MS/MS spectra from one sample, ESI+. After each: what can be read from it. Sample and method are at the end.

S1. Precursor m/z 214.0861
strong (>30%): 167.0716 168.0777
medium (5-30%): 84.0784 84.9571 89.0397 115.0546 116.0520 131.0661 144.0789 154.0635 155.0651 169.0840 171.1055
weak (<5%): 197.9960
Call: The ion is C13H12NO2+. This ion alone may not settle the call. Retention 117 s.

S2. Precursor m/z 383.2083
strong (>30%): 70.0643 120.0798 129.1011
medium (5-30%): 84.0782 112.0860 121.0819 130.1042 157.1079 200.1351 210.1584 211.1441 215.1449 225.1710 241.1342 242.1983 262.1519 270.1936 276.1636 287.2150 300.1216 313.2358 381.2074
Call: Fragments with one fitting formula: 120.0798 C8H10N+, 70.0643 C4H8N+. Commonly read as 120.0798 (phenylalanine immonium), 70.0643 (proline immonium), though other structures fit. Retention 185 s.

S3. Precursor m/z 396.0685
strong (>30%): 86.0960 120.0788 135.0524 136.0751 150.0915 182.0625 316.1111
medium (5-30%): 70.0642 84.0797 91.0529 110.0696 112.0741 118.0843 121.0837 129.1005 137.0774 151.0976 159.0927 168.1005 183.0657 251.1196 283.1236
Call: Likely formula C16H17N3O5S2 ([M+H]+, ion C16H18N3O5S2+). Confidence 0.76. Retention 183 s.
Fragment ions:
316.1111 = C16H18N3O2S+
182.0625 = C9H12NOS+
168.1005 = C9H14NO2+
136.0751 = C8H10NO+
129.1005 = C6H13N2O+
120.0788 = C8H10N+
118.0843 = C5H12NO2+
112.0741 = C6H10NO+
110.0696 = C5H8N3+
91.0529 = C7H7+
86.0960 = C5H12N+
84.0797 = C5H10N+
70.0642 = C4H8N+
Candidates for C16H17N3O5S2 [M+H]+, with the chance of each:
COc1ccc2nc(SCc3ncc(COS(=O)(=O)O)cc3C)[nH]c2c1 (in silico) 20%
not listed 80%

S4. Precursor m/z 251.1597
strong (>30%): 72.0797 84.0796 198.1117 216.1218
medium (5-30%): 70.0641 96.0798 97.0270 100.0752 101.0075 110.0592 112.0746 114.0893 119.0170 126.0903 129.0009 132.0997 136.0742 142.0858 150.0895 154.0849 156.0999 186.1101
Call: Tentative composition C10H23N2O5+. Confidence 0.53. Retention 15 s.
Fragment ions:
216.1218 = C10H18NO4+
198.1117 = C10H16NO3+
186.1101 = C9H16NO3+
156.0999 = C8H14NO2+
154.0849 = C8H12NO2+
150.0895 = C9H12NO+
142.0858 = C7H12NO2+
136.0742 = C8H10NO+
132.0997 = C6H14NO2+
126.0903 = C7H12NO+
114.0893 = C6H12NO+
112.0746 = C6H10NO+
110.0592 = C6H8NO+
100.0752 = C5H10NO+
97.0270 = C5H5O2+
96.0798 = C6H10N+
84.0796 = C5H10N+
72.0797 = C4H10N+
70.0641 = C4H8N+
Candidates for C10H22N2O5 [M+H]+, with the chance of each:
NCCCCNCC(=O)C(O)C(O)C(O)CO (in silico) 8%
NCCCCNCC1(O)OCC(O)C(O)C1O (in silico) 3%
not listed 89%

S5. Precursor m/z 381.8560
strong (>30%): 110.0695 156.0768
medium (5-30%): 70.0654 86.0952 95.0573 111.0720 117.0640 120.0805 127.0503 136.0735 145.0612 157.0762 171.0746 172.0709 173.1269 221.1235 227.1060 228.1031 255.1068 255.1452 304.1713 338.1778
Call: Fragments with one fitting formula: 120.0805 C8H10N+, 117.0640 C4H9N2O2+, 86.0952 C5H12N+, 70.0654 C4H8N+. Commonly read as 120.0805 (phenylalanine immonium), though other structures fit. Retention 152 s.

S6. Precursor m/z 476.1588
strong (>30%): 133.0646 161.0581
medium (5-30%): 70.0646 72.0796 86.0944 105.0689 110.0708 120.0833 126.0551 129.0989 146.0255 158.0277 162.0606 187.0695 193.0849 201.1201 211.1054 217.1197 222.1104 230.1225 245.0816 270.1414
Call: Fragments with one fitting formula: 126.0551 C6H8NO2+, 105.0689 C8H9+, 86.0944 C5H12N+, 72.0796 C4H10N+, 70.0646 C4H8N+. Retention 165 s.

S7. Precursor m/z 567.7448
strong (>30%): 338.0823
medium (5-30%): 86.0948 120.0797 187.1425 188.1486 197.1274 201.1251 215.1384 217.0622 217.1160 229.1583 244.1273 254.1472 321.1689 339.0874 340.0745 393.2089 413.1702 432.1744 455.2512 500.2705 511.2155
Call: Fragments with one fitting formula: 120.0797 C8H10N+, 86.0948 C5H12N+. Commonly read as 86.0948 (leucine or isoleucine immonium), though other structures fit. Retention 182 s.

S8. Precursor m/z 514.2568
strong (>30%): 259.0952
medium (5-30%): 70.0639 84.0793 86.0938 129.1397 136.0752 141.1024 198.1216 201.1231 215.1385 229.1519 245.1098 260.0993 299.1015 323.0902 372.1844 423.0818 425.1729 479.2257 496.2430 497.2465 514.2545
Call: Neutral losses: H2O to 496.2430. Fragments with one fitting formula: 84.0793 C5H10N+, 70.0639 C4H8N+. Commonly read as 84.0793 (lysine or pipecolate immonium), 70.0639 (proline immonium), though other structures fit. Retention 175 s.

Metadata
Source: Homo sapiens
Acquired on: maXis
Preparation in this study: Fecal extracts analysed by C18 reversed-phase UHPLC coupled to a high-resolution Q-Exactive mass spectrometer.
Clinical group: Crohn's disease
Material: feces
Project: IBD Severity Part 2 Human Samples
